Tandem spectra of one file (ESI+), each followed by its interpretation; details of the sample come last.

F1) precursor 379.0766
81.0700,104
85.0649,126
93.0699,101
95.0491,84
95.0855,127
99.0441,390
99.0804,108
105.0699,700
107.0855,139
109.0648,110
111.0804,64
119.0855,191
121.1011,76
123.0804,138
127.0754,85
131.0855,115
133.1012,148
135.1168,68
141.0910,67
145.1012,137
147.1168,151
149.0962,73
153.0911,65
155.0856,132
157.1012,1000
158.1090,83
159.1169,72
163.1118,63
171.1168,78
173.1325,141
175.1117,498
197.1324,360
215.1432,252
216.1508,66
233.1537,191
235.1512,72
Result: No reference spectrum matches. No confident formula. Fragments with one fitting formula: 173.1325 C13H17+, 171.1168 C13H15+, 163.1118 C11H15O+, 159.1169 C12H15+, 157.1012 C12H13+, 155.0856 C12H11+, 153.0911 C9H13O2+, 149.0962 C10H13O+, 147.1168 C11H15+, 145.1012 C11H13+, 141.0910 C8H13O2+, 135.1168 C10H15+, 133.1012 C10H13+, 131.0855 C10H11+, 127.0754 C7H11O2+, 119.0855 C9H11+, 111.0804 C7H11O+, 109.0648 C7H9O+, 107.0855 C8H11+, 105.0699 C8H9+, 99.0804 C6H11O+, 99.0441 C5H7O2+, 95.0855 C7H11+, 95.0491 C6H7O+, 93.0699 C7H9+, 85.0649 C5H9O+, 81.0700 C6H9+. Eluted at 10.0 min.

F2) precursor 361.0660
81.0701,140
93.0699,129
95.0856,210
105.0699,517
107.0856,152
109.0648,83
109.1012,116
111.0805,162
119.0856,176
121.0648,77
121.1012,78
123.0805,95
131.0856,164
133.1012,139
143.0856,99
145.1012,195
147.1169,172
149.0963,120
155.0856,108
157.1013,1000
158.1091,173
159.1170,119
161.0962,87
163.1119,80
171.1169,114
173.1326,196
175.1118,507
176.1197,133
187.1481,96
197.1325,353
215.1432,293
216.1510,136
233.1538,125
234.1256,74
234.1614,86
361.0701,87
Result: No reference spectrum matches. Formula candidates: C16H18BrN4O+ 0.39. Fragments with one fitting formula: 159.1170 C12H15+, 157.1013 C12H13+, 155.0856 C12H11+, 149.0963 C10H13O+, 147.1169 C11H15+, 145.1012 C11H13+, 143.0856 C11H11+, 133.1012 C10H13+, 131.0856 C10H11+, 121.0648 C8H9O+, 119.0856 C9H11+, 111.0805 C7H11O+, 109.1012 C8H13+, 109.0648 C7H9O+, 107.0856 C8H11+, 105.0699 C8H9+, 95.0856 C7H11+, 93.0699 C7H9+, 81.0701 C6H9+. Eluted at 10.0 min.

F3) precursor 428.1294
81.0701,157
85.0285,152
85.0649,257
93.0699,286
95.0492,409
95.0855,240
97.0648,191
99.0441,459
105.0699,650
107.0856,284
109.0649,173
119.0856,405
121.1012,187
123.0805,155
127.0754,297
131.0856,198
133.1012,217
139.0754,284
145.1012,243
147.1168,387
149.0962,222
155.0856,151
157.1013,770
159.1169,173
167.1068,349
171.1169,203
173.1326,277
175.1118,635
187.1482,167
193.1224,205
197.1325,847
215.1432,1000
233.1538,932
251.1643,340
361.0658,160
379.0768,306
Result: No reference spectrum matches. Formula candidates: C17H22N3O10+ 0.11; C13H28NNaO11P+ 0.08. Fragments with one fitting formula: 173.1326 C13H17+, 171.1169 C13H15+, 167.1068 C10H15O2+, 159.1169 C12H15+, 157.1013 C12H13+, 155.0856 C12H11+, 149.0962 C10H13O+, 147.1168 C11H15+, 145.1012 C11H13+, 139.0754 C8H11O2+, 133.1012 C10H13+, 131.0856 C10H11+, 127.0754 C7H11O2+, 119.0856 C9H11+, 109.0649 C7H9O+, 107.0856 C8H11+, 105.0699 C8H9+, 99.0441 C5H7O2+, 97.0648 C6H9O+, 95.0855 C7H11+, 95.0492 C6H7O+, 93.0699 C7H9+, 85.0649 C5H9O+, 85.0285 C4H5O2+, 81.0701 C6H9+. Eluted at 10.1 min.

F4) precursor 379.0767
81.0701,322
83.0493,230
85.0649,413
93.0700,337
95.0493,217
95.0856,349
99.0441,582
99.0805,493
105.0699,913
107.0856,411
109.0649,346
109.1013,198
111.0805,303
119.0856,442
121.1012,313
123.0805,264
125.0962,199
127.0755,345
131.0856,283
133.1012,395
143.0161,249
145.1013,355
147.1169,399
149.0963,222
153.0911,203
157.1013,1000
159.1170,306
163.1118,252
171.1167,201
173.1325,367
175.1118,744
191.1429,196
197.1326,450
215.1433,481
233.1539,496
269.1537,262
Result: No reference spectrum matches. Formula candidates: C19H20ClO4S+ 0.11. Fragments with one fitting formula: 173.1325 C13H17+, 171.1167 C13H15+, 163.1118 C11H15O+, 159.1170 C12H15+, 157.1013 C12H13+, 153.0911 C9H13O2+, 149.0963 C10H13O+, 147.1169 C11H15+, 145.1013 C11H13+, 133.1012 C10H13+, 131.0856 C10H11+, 127.0755 C7H11O2+, 125.0962 C8H13O+, 119.0856 C9H11+, 111.0805 C7H11O+, 109.1013 C8H13+, 109.0649 C7H9O+, 107.0856 C8H11+, 105.0699 C8H9+, 99.0805 C6H11O+, 99.0441 C5H7O2+, 95.0856 C7H11+, 95.0493 C6H7O+, 93.0700 C7H9+, 85.0649 C5H9O+, 83.0493 C5H7O+, 81.0701 C6H9+. Eluted at 10.1 min.

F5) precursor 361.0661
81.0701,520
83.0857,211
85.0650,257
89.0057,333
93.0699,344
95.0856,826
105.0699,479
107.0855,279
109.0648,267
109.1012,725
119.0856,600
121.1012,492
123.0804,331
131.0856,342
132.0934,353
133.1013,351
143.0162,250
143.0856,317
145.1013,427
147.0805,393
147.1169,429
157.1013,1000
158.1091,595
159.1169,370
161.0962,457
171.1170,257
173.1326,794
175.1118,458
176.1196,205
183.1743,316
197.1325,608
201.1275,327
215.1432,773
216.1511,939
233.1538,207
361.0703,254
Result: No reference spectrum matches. No confident formula. Fragments with one fitting formula: 159.1169 C12H15+, 157.1013 C12H13+, 147.1169 C11H15+, 145.1013 C11H13+, 143.0856 C11H11+, 133.1013 C10H13+, 131.0856 C10H11+, 119.0856 C9H11+, 109.1012 C8H13+, 109.0648 C7H9O+, 107.0855 C8H11+, 105.0699 C8H9+, 95.0856 C7H11+, 93.0699 C7H9+, 85.0650 C5H9O+, 83.0857 C6H11+, 81.0701 C6H9+. Eluted at 10.1 min.

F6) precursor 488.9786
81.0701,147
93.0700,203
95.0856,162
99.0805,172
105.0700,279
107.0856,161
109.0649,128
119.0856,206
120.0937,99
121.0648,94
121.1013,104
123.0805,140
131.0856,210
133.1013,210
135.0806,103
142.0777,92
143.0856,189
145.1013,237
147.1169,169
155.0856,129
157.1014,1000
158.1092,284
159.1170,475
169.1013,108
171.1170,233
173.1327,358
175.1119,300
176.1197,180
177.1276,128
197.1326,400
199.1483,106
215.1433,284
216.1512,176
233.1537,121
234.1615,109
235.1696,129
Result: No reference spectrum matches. No confident formula. Fragments with one fitting formula: 173.1327 C13H17+, 171.1170 C13H15+, 169.1013 C13H13+, 159.1170 C12H15+, 157.1014 C12H13+, 155.0856 C12H11+, 147.1169 C11H15+, 145.1013 C11H13+, 143.0856 C11H11+, 135.0806 C9H11O+, 133.1013 C10H13+, 131.0856 C10H11+, 121.0648 C8H9O+, 119.0856 C9H11+, 109.0649 C7H9O+, 107.0856 C8H11+, 105.0700 C8H9+, 99.0805 C6H11O+, 95.0856 C7H11+, 93.0700 C7H9+, 81.0701 C6H9+. Eluted at 10.2 min.

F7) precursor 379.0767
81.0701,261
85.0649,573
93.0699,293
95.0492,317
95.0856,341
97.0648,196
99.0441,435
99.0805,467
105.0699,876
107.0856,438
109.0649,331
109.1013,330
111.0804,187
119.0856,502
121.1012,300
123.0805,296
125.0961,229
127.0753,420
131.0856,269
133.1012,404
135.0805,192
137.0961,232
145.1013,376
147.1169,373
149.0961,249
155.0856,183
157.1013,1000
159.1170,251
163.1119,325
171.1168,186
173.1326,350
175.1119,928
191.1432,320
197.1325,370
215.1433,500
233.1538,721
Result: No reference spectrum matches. Formula candidates: C19H20ClO4S+ 0.12. Fragments with one fitting formula: 173.1326 C13H17+, 171.1168 C13H15+, 163.1119 C11H15O+, 159.1170 C12H15+, 157.1013 C12H13+, 155.0856 C12H11+, 149.0961 C10H13O+, 147.1169 C11H15+, 145.1013 C11H13+, 137.0961 C9H13O+, 135.0805 C9H11O+, 133.1012 C10H13+, 131.0856 C10H11+, 127.0753 C7H11O2+, 125.0961 C8H13O+, 119.0856 C9H11+, 111.0804 C7H11O+, 109.1013 C8H13+, 109.0649 C7H9O+, 107.0856 C8H11+, 105.0699 C8H9+, 99.0805 C6H11O+, 99.0441 C5H7O2+, 97.0648 C6H9O+, 95.0856 C7H11+, 95.0492 C6H7O+, 93.0699 C7H9+, 85.0649 C5H9O+, 81.0701 C6H9+. Eluted at 10.2 min.

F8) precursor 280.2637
79.0545,135 "C6H7+"
81.0701,902 "C6H9+"
83.0857,495 "C6H11+"
91.0543,135 "C7H7+"
93.0700,259 "C7H9+"
95.0856,1000 "C7H11+"
97.0649,199 "C6H9O+"
97.1013,377 "C7H13+"
100.0758,152 "C5H10NO+"
105.0700,197 "C8H9+"
107.0856,322 "C8H11+"
109.1013,641 "C8H13+"
111.0805,128 "C7H11O+"
114.0915,182 "C6H12NO+"
119.0856,283 "C9H11+"
121.1013,316
123.1169,360 "C9H15+"
133.1013,424 "C10H13+"
135.1169,375 "C10H15+"
137.1325,157 "C10H17+"
147.1170,365 "C11H15+"
149.1326,195 "C11H17+"
151.1118,109 "C10H15O+"
151.1484,123 "C11H19+"
161.1328,260
163.1484,164 "C12H19+"
165.1638,113 "C12H21+"
167.1431,107 "C11H19O+"
175.1483,181
179.1796,116 "C13H23+"
187.1483,207
205.1588,144
245.1902,128
245.2270,610 "C18H29+ (H2O + NH3 lost)"
263.2372,596 "C18H31O+ (NH3 lost)"
280.2644,413 "C18H34NO+ (precursor)"
Result: Likely the lipid FA 18:2 amide (C18H33NO, [M+H]+). Eluted at 10.2 min.

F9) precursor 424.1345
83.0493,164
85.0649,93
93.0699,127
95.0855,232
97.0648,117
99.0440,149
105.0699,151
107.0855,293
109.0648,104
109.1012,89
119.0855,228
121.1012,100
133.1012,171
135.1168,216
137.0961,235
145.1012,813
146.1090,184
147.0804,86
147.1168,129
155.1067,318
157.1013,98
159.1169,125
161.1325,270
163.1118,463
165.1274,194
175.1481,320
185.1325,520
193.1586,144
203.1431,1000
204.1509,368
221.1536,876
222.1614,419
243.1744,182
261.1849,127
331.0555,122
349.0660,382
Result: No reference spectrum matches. Formula candidates: C14H28NNaO10P+ 0.19. Fragments with one fitting formula: 165.1274 C11H17O+, 163.1118 C11H15O+, 161.1325 C12H17+, 159.1169 C12H15+, 157.1013 C12H13+, 155.1067 C9H15O2+, 147.1168 C11H15+, 145.1012 C11H13+, 137.0961 C9H13O+, 135.1168 C10H15+, 133.1012 C10H13+, 119.0855 C9H11+, 109.1012 C8H13+, 109.0648 C7H9O+, 107.0855 C8H11+, 105.0699 C8H9+, 99.0440 C5H7O2+, 97.0648 C6H9O+, 95.0855 C7H11+, 93.0699 C7H9+, 85.0649 C5H9O+, 83.0493 C5H7O+. Eluted at 10.3 min.

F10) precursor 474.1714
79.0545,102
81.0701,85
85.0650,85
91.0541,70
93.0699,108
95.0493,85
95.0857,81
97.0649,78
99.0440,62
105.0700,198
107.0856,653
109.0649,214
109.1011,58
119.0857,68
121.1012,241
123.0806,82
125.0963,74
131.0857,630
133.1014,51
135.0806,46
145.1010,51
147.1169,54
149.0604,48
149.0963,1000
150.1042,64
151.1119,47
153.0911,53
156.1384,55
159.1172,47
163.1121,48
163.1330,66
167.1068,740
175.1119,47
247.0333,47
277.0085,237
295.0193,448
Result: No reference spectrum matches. Formula candidates: C31H24NO4+ 0.08. Fragments with one fitting formula: 167.1068 C10H15O2+, 163.1330 C8H19O3+, 156.1384 C9H18NO+, 153.0911 C9H13O2+, 149.0963 C10H13O+, 147.1169 C11H15+, 145.1010 C11H13+, 133.1014 C10H13+, 131.0857 C10H11+, 125.0963 C8H13O+, 119.0857 C9H11+, 109.1011 C8H13+, 109.0649 C7H9O+, 107.0856 C8H11+, 105.0700 C8H9+, 99.0440 C5H7O2+, 97.0649 C6H9O+, 95.0857 C7H11+, 95.0493 C6H7O+, 93.0699 C7H9+, 91.0541 C7H7+, 85.0650 C5H9O+, 81.0701 C6H9+, 79.0545 C6H7+. Eluted at 10.3 min.

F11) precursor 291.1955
85.1013,247 "C6H13+"
89.0598,494
95.0856,190 "C7H11+"
97.0649,199 "C6H9O+"
105.0700,156 "C8H9+"
107.0856,205 "C8H11+"
109.0649,189 "C7H9O+"
109.1012,176 "C8H13+"
119.0857,206 "C9H11+"
121.1013,273
123.0805,268
133.1011,222 "C10H13+"
135.1169,171 "C10H15+"
137.0962,363 "C9H13O+"
145.1013,221 "C11H13+"
147.0805,175 "C10H11O+"
147.1169,168 "C11H15+"
151.0965,248
157.1013,194 "C12H13+"
159.1171,208 "C12H15+"
161.0962,256 "C11H13O+"
163.1119,253 "C11H15O+"
171.1169,247 "C13H15+"
173.1326,298 "C13H17+"
175.0579,198
175.1118,245 "C12H15O+"
185.1327,184 "C14H17+"
187.1481,174 "C14H19+"
189.0736,196
189.1276,162 "C13H17O+"
203.0888,248
215.1435,188 "C15H19O+ (C3H8O2 lost)"
217.1048,1000
231.1745,314 "C16H23O+ (C2H4O2 lost)"
259.1702,191 "C17H23O2+ (CH4O lost)"
273.1866,358
Result: Likely formula C18H26O3 ([M+H]+, ion C18H27O3+). Eluted at 10.3 min.
Candidates for C18H26O3 [M+H]+, with the chance of each: Inocoterone acetate, CCC1=C2CCC3(C)C(OC(C)=O)CCC3C2CCC1=O: 0.28 | 15,16-bisnor-13-oxo-8(17),11Elabdadien-19-oic acid, C=C1CCC2C(C)(C(=O)O)CCCC2(C)C1C=CC(C)=O: 0.14 | COC(=O)C1(C)CCCC2(C)C(C=CC(C)=O)=CCCC12: 0.12 | COC(=O)C1(C)CCCC2(C)C3=C(CCC12)CC(=O)CC3: 0.10 | C=C1CCC2C(C(=O)OC)CCCC2(C)C1C=CC(C)=O: 0.07 | something else: 0.29

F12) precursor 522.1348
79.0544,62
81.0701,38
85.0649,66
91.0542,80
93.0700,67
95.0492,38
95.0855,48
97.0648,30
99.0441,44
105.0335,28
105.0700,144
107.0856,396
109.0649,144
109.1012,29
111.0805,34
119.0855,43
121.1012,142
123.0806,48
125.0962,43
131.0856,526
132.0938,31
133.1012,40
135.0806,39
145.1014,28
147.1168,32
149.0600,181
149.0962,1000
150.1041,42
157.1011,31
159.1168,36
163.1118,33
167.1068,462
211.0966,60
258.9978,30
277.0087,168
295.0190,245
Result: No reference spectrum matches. No confident formula. Fragments with one fitting formula: 167.1068 C10H15O2+, 149.0962 C10H13O+, 131.0856 C10H11+, 109.0649 C7H9O+, 107.0856 C8H11+, 105.0700 C8H9+, 93.0700 C7H9+, 91.0542 C7H7+, 85.0649 C5H9O+, 79.0544 C6H7+. Eluted at 10.3 min.

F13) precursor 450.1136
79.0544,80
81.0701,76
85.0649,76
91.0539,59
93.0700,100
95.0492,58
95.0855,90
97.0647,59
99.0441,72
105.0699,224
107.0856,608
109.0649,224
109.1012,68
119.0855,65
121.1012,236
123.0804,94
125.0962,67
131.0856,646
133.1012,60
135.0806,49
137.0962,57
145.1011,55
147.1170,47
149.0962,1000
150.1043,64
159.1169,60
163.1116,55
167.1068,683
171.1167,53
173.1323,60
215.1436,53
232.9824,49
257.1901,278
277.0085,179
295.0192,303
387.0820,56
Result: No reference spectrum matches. Formula candidates: C28H17FNO4+ 0.15; C22H25ClNO5S+ 0.12. Fragments with one fitting formula: 173.1323 C13H17+, 171.1167 C13H15+, 167.1068 C10H15O2+, 163.1116 C11H15O+, 159.1169 C12H15+, 149.0962 C10H13O+, 145.1011 C11H13+, 137.0962 C9H13O+, 133.1012 C10H13+, 131.0856 C10H11+, 125.0962 C8H13O+, 119.0855 C9H11+, 109.1012 C8H13+, 109.0649 C7H9O+, 107.0856 C8H11+, 105.0699 C8H9+, 99.0441 C5H7O2+, 97.0647 C6H9O+, 95.0855 C7H11+, 95.0492 C6H7O+, 93.0700 C7H9+, 91.0539 C7H7+, 85.0649 C5H9O+, 81.0701 C6H9+, 79.0544 C6H7+. Eluted at 10.3 min.

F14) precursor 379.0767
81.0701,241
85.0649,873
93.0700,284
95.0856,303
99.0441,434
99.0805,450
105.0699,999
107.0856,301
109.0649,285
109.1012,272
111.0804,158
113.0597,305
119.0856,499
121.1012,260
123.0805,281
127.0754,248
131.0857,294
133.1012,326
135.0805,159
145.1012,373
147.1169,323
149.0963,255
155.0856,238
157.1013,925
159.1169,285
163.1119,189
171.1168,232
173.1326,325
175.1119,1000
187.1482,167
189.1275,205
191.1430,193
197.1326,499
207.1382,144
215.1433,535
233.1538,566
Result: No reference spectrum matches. Formula candidates: C19H20ClO4S+ 0.08. Fragments with one fitting formula: 173.1326 C13H17+, 171.1168 C13H15+, 163.1119 C11H15O+, 159.1169 C12H15+, 157.1013 C12H13+, 155.0856 C12H11+, 149.0963 C10H13O+, 147.1169 C11H15+, 145.1012 C11H13+, 135.0805 C9H11O+, 133.1012 C10H13+, 131.0857 C10H11+, 127.0754 C7H11O2+, 119.0856 C9H11+, 113.0597 C6H9O2+, 111.0804 C7H11O+, 109.1012 C8H13+, 109.0649 C7H9O+, 107.0856 C8H11+, 105.0699 C8H9+, 99.0805 C6H11O+, 99.0441 C5H7O2+, 95.0856 C7H11+, 93.0700 C7H9+, 85.0649 C5H9O+, 81.0701 C6H9+. Eluted at 10.4 min.

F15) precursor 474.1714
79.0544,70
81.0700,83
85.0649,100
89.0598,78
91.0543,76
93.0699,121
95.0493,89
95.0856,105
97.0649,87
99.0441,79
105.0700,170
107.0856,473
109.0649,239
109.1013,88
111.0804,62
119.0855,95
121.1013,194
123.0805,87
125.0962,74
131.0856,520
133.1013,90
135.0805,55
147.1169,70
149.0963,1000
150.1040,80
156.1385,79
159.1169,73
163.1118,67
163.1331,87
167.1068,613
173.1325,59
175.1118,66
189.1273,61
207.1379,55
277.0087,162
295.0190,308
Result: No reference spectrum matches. Formula candidates: C19H28N3O11+ 0.19. Fragments with one fitting formula: 173.1325 C13H17+, 167.1068 C10H15O2+, 163.1331 C8H19O3+, 163.1118 C11H15O+, 159.1169 C12H15+, 156.1385 C9H18NO+, 149.0963 C10H13O+, 147.1169 C11H15+, 135.0805 C9H11O+, 133.1013 C10H13+, 131.0856 C10H11+, 125.0962 C8H13O+, 119.0855 C9H11+, 111.0804 C7H11O+, 109.1013 C8H13+, 109.0649 C7H9O+, 107.0856 C8H11+, 105.0700 C8H9+, 99.0441 C5H7O2+, 97.0649 C6H9O+, 95.0856 C7H11+, 95.0493 C6H7O+, 93.0699 C7H9+, 91.0543 C7H7+, 89.0598 C4H9O2+, 85.0649 C5H9O+, 81.0700 C6H9+, 79.0544 C6H7+. Eluted at 10.4 min.

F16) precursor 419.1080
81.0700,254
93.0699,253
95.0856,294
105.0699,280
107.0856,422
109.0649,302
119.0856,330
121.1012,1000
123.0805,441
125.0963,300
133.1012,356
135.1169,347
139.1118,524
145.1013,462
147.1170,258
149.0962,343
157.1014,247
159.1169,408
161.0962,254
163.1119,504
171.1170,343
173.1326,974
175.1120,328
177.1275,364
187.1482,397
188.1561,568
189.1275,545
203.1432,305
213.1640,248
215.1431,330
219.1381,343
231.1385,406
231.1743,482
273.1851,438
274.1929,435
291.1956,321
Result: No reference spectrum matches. Formula candidates: C19H24BrN4O2+ 0.11. Fragments with one fitting formula: 173.1326 C13H17+, 171.1170 C13H15+, 163.1119 C11H15O+, 159.1169 C12H15+, 157.1014 C12H13+, 149.0962 C10H13O+, 147.1170 C11H15+, 145.1013 C11H13+, 139.1118 C9H15O+, 135.1169 C10H15+, 133.1012 C10H13+, 125.0963 C8H13O+, 119.0856 C9H11+, 109.0649 C7H9O+, 107.0856 C8H11+, 105.0699 C8H9+, 95.0856 C7H11+, 93.0699 C7H9+, 81.0700 C6H9+. Eluted at 10.4 min.

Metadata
Source given for the study: environmental samples
Mass spectrometer: Q Exactive
Study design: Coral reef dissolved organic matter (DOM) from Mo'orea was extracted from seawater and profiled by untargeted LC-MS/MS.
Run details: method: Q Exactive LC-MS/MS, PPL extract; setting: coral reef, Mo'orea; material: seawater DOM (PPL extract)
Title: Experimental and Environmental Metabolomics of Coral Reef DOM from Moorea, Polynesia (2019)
